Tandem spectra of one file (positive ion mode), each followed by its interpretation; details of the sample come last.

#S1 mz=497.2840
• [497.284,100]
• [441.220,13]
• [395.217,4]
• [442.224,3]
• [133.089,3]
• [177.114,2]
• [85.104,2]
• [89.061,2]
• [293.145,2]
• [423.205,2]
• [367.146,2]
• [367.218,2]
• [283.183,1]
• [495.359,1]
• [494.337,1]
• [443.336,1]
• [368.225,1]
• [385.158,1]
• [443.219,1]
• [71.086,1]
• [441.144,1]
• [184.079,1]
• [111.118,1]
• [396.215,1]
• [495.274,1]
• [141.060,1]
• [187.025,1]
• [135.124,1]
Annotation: Losses from the precursor: C4H8 to 441.220. By mass alone: 111.118 C8H15+, 89.061 C4H9O2+, 71.086 C5H11+. Often a marker: 89.061 (polyethylene glycol unit); isomers are possible. Formula: undetermined. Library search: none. RT = 461 s

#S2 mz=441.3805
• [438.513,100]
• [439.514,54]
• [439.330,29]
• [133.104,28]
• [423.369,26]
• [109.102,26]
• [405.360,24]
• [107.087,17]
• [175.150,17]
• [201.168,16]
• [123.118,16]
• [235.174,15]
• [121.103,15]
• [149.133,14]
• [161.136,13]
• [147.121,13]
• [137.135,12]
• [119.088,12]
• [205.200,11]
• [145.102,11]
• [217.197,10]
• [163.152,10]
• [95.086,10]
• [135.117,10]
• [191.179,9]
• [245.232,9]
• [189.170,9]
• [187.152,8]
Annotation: Losses from the precursor: H2O to 423.369, 2 H2O to 405.360. By mass alone: 123.118 C9H15+, 109.102 C8H13+, 107.087 C8H11+, 95.086 C7H11+. Formula: undetermined. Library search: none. RT = 502 s

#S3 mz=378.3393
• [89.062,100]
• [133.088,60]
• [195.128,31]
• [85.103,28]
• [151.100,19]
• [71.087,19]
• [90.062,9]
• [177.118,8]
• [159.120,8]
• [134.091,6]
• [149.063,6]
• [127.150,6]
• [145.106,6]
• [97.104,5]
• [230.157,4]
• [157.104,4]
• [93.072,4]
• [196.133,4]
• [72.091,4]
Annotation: By mass alone: 127.150 C9H19+, 85.103 C6H13+, 71.087 C5H11+. Formula: undetermined. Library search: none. RT = 452 s

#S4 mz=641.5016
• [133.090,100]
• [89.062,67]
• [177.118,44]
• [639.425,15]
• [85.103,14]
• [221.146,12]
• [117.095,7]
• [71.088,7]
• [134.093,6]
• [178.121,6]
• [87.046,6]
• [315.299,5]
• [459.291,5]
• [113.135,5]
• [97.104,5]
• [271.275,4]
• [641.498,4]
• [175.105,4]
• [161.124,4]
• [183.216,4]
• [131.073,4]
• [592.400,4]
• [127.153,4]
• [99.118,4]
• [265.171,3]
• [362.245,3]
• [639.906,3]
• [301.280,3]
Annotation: By mass alone: 87.046 C4H7O2+, 85.103 C6H13+. Formula: undetermined. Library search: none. RT = 437 s

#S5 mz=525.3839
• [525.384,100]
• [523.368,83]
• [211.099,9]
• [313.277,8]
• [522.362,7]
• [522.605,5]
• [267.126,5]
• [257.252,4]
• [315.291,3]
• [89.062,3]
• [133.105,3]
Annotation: Candidate ion formulas, none certain: C27H57O7S+, score 0.14; C30H53O7+, score 0.08. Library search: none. RT = 514 s

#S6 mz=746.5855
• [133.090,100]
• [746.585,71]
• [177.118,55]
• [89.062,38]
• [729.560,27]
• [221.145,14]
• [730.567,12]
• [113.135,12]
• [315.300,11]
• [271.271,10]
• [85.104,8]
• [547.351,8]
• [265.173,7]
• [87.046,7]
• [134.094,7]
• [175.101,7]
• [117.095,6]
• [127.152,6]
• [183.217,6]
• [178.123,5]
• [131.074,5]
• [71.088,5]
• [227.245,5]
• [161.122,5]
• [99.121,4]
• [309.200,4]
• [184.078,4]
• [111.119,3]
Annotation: Losses from the precursor: NH3 to 729.560. By mass alone: 87.046 C4H7O2+. Formula: undetermined. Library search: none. RT = 436 s

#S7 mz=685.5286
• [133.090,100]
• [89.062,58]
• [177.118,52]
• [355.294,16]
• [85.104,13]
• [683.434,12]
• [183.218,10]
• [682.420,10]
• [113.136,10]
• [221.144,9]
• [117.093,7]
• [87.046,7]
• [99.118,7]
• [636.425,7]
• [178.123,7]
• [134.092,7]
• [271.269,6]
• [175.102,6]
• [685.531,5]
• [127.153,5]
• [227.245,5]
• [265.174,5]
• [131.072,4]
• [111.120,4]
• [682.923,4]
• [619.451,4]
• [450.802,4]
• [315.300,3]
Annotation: By mass alone: 117.093 C6H13O2+, 99.118 C7H15+. Formula: undetermined. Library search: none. RT = 439 s

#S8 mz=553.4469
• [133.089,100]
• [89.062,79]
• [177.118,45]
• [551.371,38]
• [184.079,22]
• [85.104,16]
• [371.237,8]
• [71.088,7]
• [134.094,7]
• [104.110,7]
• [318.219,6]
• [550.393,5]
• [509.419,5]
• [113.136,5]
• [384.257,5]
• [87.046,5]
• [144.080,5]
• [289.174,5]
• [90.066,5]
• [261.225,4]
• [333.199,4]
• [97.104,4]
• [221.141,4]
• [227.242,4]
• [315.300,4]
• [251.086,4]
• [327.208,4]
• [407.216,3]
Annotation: Best ion formula, uncertain: C28H61N2O8+. This ion alone may not settle the call. Some main peaks are unassigned, so the spectrum may be mixed. RT = 437 s

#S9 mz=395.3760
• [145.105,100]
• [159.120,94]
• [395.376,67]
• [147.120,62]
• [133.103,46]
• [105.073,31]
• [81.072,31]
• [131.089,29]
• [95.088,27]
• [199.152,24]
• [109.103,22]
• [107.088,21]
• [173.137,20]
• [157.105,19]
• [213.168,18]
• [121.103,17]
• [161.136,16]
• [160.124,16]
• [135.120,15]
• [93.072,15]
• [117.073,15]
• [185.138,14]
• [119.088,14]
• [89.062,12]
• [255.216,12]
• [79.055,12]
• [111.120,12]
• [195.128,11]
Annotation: By mass alone: 121.103 C9H13+, 109.103 C8H13+, 89.062 C4H9O2+, 81.072 C6H9+, 79.055 C6H7+. Formula: undetermined. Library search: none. RT = 468 s

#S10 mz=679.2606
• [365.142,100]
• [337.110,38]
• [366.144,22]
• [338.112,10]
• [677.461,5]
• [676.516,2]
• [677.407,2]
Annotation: Candidate ion formulas, none certain: C33H43O15+, score 0.32. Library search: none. RT = 524 s

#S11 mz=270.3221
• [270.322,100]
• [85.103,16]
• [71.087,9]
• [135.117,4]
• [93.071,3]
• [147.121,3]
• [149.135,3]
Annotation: Formula: undetermined. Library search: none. RT = 465 s

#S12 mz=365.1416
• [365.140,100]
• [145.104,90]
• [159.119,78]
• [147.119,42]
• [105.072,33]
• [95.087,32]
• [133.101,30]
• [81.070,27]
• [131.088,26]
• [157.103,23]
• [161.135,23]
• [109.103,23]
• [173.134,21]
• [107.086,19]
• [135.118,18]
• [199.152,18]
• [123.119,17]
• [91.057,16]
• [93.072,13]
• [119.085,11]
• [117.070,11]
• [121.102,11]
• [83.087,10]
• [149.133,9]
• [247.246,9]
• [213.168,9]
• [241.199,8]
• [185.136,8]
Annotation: By mass alone: 135.118 C10H15+, 123.119 C9H15+, 121.102 C9H13+, 109.103 C8H13+, 107.086 C8H11+, 95.087 C7H11+, 83.087 C6H11+. Candidate ion formulas, none certain: C19H25O5S+, score 0.17. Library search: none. RT = 523 s

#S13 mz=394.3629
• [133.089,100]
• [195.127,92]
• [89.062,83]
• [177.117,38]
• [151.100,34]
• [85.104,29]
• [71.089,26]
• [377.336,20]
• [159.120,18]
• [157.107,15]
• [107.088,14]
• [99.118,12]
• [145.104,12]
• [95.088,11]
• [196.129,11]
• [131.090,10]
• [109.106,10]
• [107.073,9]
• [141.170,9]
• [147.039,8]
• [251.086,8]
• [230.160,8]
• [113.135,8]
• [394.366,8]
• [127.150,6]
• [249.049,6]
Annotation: Losses from the precursor: NH3 to 377.336. By mass alone: 99.118 C7H15+. Formula: undetermined. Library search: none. RT = 451 s

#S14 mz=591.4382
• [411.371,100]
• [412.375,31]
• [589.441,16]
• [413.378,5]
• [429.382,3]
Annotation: Losses from the precursor: C6H12O6 to 411.371. Candidate ion formulas, none certain: C32H64O7P+, score 0.29. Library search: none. RT = 479 s

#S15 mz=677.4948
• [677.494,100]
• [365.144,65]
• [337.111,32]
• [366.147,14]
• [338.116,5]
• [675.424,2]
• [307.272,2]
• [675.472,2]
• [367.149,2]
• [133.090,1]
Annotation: Best ion formula, uncertain: C38H70NaO8+. This ion alone may not settle the call. RT = 481 s

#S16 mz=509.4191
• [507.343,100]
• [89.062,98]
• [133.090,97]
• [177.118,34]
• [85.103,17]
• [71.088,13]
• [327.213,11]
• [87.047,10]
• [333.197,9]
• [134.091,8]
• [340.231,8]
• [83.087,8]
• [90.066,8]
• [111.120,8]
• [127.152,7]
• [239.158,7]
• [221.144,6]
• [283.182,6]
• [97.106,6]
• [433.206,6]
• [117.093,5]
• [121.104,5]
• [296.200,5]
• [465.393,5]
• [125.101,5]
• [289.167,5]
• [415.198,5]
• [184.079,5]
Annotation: By mass alone: 85.103 C6H13+, 83.087 C6H11+. Formula: undetermined. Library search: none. RT = 437 s

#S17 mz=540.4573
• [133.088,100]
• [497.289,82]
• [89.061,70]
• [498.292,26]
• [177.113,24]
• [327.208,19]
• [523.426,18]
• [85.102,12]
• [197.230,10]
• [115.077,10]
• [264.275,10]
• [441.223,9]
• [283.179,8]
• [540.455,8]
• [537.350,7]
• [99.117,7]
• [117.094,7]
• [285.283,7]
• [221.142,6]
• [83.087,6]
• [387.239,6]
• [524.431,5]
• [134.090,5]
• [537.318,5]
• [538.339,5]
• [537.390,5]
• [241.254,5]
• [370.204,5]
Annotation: Best ion formula, uncertain: C32H62NO5+. A better scan would help confirm this. RT = 485 s.
Assigned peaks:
- 241.254 C16H33O+
- 115.077 C6H11O2+
- 99.117 C7H15+
- 85.102 C6H13+
- 83.087 C6H11+

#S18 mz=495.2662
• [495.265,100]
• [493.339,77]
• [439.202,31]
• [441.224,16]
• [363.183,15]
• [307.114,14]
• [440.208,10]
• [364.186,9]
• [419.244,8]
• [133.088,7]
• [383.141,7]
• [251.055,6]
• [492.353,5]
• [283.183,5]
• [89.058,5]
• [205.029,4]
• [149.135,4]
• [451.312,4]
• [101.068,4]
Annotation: Ion formula C30H40O4P+; adduct and structure open. A better scan would help confirm this. RT = 483 s

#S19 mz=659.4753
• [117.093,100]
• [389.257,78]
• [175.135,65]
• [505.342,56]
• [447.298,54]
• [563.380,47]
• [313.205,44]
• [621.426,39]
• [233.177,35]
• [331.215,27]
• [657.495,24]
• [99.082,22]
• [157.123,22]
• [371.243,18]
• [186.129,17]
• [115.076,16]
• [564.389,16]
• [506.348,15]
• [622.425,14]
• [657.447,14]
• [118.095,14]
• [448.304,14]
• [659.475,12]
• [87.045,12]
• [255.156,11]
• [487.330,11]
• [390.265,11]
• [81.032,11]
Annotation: By mass alone: 87.045 C4H7O2+. Formula: undetermined. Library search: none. RT = 528 s

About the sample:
Species: Homo sapiens
Acquired on: maXis
Preparation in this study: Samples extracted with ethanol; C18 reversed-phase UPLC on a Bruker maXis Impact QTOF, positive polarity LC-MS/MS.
Clinical group: healthy late preterm infant
Method: C18 RP-UPLC maXis Impact positive mode
Material: feces
